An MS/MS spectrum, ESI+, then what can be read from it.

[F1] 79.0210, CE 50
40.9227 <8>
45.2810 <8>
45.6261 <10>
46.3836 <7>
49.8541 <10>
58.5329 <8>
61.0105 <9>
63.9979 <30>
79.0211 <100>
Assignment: Likely Dimethyl sulfoxide, C[S+](C)[O-] or a close isomer (C2H6OS, [M+H]+). RT 6.9 min.

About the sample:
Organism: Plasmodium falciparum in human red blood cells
Instrument: Thermo Orbitrap Exploris 240
Time: 8 h
Material: red blood cells
Health: infected
Strain: PfD7-GFP
Treatment: vehicle (DMSO)
Run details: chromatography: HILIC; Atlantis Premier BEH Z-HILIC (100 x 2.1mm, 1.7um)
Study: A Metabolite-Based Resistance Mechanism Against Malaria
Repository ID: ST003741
